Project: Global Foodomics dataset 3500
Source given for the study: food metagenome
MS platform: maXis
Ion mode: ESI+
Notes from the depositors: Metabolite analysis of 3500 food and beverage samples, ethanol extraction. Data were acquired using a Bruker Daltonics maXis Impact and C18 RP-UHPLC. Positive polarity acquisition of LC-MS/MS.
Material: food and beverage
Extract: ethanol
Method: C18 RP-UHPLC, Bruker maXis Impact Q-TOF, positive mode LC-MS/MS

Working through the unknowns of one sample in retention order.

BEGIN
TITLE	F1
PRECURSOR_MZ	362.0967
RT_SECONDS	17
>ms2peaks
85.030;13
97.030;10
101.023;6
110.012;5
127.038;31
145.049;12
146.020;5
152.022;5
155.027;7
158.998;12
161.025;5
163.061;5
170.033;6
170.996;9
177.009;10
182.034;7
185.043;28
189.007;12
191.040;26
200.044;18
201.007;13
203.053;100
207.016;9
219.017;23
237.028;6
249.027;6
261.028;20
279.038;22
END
Ion formula probably C14H17N3NaO7+. This ion alone may not settle the call.

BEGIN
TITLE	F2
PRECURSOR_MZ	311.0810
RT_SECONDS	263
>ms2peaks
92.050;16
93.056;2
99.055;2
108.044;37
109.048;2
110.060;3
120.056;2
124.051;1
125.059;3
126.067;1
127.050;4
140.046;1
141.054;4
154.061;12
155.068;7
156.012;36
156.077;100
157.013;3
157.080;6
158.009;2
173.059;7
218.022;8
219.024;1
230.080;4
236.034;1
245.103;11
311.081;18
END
[M+H]+ of C12H14N4O4S, probably Sulfadimethoxine, COc1cc(NS(=O)(=O)c2ccc(N)cc2)nc(OC)n1. Likely class: Benzene and substituted derivatives.
Structure candidates for C12H14N4O4S [M+H]+, most likely first: Sulfadimethoxine, COc1cc(NS(=O)(=O)c2ccc(N)cc2)nc(OC)n1 0.79 | sulphamoprine, COc1cc(OC)nc(NS(=O)(=O)c2ccc(N)cc2)n1 0.09 | Sulfadoxine, COc1ncnc(NS(=O)(=O)c2ccc(N)cc2)c1OC 0.05 | none of these 0.07

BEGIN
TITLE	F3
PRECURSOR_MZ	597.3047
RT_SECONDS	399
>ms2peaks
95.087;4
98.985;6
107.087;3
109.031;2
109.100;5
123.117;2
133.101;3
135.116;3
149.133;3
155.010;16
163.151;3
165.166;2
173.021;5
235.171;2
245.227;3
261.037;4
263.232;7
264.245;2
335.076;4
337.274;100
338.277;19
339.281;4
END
A weak lead: LPI 18:2, C27H49O12P, [M+H]+.

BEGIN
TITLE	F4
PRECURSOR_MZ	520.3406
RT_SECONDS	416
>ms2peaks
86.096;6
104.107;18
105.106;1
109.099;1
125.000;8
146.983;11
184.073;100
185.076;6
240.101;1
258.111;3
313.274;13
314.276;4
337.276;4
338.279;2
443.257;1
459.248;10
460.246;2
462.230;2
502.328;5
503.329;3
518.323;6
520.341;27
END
A weak lead: LPC 18:2, C26H50NO7P, [M+H]+.

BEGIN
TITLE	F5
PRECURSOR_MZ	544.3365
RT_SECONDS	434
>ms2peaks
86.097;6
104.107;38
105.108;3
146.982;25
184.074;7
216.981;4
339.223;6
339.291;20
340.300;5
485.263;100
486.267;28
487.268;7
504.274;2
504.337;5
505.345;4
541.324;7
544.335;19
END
The ion is C26H52NNaO7P+.

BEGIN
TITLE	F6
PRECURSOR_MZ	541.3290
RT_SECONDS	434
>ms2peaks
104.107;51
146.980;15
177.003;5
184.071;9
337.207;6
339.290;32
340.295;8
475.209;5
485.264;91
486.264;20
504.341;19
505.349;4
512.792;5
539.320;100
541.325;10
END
Ion formula probably C29H50O7P+. This ion alone may not settle the call. Much of the strong signal is not assigned to this ion.

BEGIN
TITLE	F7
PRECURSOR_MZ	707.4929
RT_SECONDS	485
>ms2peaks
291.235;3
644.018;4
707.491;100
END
The ion is C35H72NaO12+. This ion alone may not settle the call.

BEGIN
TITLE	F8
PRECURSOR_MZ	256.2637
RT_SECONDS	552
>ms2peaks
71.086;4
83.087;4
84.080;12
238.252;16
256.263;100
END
The ion is C16H34NO+.

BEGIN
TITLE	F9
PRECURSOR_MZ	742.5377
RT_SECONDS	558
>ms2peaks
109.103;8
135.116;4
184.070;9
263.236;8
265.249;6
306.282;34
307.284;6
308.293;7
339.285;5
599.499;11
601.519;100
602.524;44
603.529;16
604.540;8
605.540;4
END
The ion is C41H77NO8P+. Likely class: Glycerophospholipids. A better scan would help confirm this.

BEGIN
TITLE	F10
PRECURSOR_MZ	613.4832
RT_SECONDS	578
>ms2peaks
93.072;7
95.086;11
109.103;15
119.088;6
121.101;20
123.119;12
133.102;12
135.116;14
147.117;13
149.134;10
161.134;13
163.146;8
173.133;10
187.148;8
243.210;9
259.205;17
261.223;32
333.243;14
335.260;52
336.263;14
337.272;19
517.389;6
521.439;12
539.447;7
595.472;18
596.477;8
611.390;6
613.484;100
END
The ion is C39H65O5+.

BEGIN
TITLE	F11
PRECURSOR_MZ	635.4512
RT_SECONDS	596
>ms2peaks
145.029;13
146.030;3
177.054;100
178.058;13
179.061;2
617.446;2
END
Tentatively COc1cc(C=CC(=O)OCCCCCCCCCCCCCCCCCCCCCCCC(=O)OCC(O)CO)ccc1O or a related isomer (C37H62O8, [M+H]+). Likely class: Cinnamic acids and derivatives.
Structure candidates for C37H62O8 [M+H]+, most likely first: COc1cc(C=CC(=O)OCCCCCCCCCCCCCCCCCCCCCCCC(=O)OCC(O)CO)ccc1O 0.24 | COc1cc(C=CC(=O)OCC(O)COC(=O)CCCCCCCCCCCCCCCCCCCCCCCO)ccc1O (in silico) 0.03 | none of these 0.73

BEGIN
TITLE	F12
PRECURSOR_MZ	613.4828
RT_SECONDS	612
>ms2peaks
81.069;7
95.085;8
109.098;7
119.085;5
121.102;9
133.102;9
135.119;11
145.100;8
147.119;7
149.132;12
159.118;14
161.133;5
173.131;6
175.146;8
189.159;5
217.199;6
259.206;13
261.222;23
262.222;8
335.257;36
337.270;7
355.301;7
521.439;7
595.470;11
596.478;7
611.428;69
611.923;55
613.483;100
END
The ion is C39H65O5+. A better scan would help confirm this.

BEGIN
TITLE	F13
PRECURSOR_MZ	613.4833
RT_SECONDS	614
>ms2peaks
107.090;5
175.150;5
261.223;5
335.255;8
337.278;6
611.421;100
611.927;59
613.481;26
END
The ion is C39H65O5+. A better scan would help confirm this. Much of the strong signal is not assigned to this ion.

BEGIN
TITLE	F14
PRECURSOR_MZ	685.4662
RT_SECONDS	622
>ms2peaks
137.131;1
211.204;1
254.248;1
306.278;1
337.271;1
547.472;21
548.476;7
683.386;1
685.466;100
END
The ion is C39H66NaO8+. This ion alone may not settle the call.

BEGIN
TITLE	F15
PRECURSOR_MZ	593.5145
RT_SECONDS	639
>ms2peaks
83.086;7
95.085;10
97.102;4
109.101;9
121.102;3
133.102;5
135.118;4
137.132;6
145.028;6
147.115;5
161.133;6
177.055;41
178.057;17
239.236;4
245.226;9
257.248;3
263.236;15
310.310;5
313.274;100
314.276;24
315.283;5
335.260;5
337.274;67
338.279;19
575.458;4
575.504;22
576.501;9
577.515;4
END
Ion formula probably C37H69O5+.

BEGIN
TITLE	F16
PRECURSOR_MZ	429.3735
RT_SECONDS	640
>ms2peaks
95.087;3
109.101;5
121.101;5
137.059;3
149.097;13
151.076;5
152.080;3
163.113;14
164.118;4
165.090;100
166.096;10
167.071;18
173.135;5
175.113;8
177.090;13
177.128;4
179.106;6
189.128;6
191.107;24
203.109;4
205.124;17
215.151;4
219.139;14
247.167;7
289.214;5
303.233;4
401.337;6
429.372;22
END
The ion is C29H49O2+. A better scan would help confirm this.

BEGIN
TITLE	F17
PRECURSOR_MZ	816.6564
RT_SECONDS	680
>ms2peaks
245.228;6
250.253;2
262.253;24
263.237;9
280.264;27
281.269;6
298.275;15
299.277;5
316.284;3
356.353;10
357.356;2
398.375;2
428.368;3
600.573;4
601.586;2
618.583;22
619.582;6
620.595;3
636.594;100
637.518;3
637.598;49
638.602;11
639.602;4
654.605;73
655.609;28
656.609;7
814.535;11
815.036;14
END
A weak lead: HexCer 40:1;O4, C46H89NO10, [M+H]+.

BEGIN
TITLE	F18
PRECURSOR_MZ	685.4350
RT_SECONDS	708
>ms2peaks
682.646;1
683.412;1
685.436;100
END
The ion is C42H63NaO4P+. This ion alone may not settle the call.

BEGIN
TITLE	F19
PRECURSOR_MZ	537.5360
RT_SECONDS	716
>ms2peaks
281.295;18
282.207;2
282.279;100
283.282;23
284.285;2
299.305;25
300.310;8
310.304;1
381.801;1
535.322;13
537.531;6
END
Fragments: 299.305 C18H39N2O+, 282.279 C18H36NO+, 281.295 C18H37N2+. Tentatively N-[2-(hexadecanoylamino)ethyl]hexadecanamide, CCCCCCCCCCCCCCCC(=O)NCCNC(=O)CCCCCCCCCCCCCCC or a related isomer (C34H68N2O2, [M+H]+). Likely class: Fatty Acyls.
Structure candidates for C34H68N2O2 [M+H]+, most likely first: N-[2-(hexadecanoylamino)ethyl]hexadecanamide, CCCCCCCCCCCCCCCC(=O)NCCNC(=O)CCCCCCCCCCCCCCC 0.68 | none of these 0.32
